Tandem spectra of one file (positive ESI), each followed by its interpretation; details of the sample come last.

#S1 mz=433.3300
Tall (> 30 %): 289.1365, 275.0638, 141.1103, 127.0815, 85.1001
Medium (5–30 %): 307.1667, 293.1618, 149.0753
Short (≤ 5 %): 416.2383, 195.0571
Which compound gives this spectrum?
Tentative composition C27H45O4+. A better scan would help confirm this. Much of the strong signal is not assigned to this ion. RT = 878 s

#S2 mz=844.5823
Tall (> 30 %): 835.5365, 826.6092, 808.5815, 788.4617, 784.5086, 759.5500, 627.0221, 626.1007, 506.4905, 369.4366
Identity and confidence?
Tentative composition C49H83NO8P+. Much of the strong signal is not assigned to this ion. RT = 865 s

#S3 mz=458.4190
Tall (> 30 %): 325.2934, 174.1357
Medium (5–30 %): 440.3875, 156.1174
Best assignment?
Tentative composition C27H56NO4+. A better scan would help confirm this. Much of the strong signal is not assigned to this ion. RT = 880 s

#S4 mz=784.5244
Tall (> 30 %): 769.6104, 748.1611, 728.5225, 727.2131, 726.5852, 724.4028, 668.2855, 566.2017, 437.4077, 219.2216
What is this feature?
Tentative composition C48H70N3O6+. This ion alone may not settle the call. Much of the strong signal is not assigned to this ion. RT = 877 s

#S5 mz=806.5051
Tall (> 30 %): 806.5084 [C48H69N3NaO6+ (precursor)], 370.1736 [C18H25N3NaO4+]
Medium (5–30 %): 588.3408, 241.1565 [C15H22NaO+], 219.1743 [C15H23O+], 152.0068 [C3H3N3NaO3+]
Short (≤ 5 %): 589.3443, 371.1768
Best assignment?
[M+Na]+ of C48H69N3O6; a weak lead is CC(C)Cc1cc(Cn2c(=O)n(Cc3cc(CC(C)C)c(O)c(C(C)(C)C)c3)c(=O)n(Cc3cc(CC(C)C)c(O)c(C(C)(C)C)c3)c2=O)cc(C(C)(C)C)c1O or something close to it. Likely class: Benzene and substituted derivatives. RT = 863 s.
Structure candidates for C48H69N3O6 [M+Na]+, most likely first: 0.30 Irganox 3114, CC(C)(C)c1cc(Cn2c(=O)n(Cc3cc(C(C)(C)C)c(O)c(C(C)(C)C)c3)c(=O)n(Cc3cc(C(C)(C)C)c(O)c(C(C)(C)C)c3)c2=O)cc(C(C)(C)C)c1O | 0.03 CC(C)Cc1cc(Cn2c(=O)n(Cc3cc(CC(C)C)c(O)c(C(C)(C)C)c3)c(=O)n(Cc3cc(CC(C)C)c(O)c(C(C)(C)C)c3)c2=O)cc(C(C)(C)C)c1O | 0.67 something else

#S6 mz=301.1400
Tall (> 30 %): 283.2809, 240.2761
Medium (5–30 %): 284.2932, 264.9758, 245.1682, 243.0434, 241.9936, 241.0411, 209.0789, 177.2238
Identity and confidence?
Ion formula C16H22NaO4+; adduct and structure open. This ion alone may not settle the call. RT = 888 s

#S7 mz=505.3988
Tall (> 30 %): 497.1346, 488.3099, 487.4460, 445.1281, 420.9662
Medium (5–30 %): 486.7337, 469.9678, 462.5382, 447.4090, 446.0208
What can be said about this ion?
Tentative composition C30H53N2O4+. A better scan would help confirm this. Much of the strong signal is not assigned to this ion. RT = 903 s

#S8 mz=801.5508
Tall (> 30 %): 784.4827, 219.1493 [C13H19N2O+]
Medium (5–30 %): 783.7830, 728.5410, 203.1490
Short (≤ 5 %): 782.7234, 727.7582, 560.3157
Best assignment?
C48H73N4O6+; most likely C48H69N3O6 as [M+NH4]+. No structure assigned. This ion alone may not settle the call. RT = 883 s

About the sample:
Instrument: LTQ Velos ETD
This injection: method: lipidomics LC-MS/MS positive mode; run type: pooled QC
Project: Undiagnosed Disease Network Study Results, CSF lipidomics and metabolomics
Tags: metabolomics, lipidomics, rare disease, undiagnosed diseases, cerebrospinal fluid
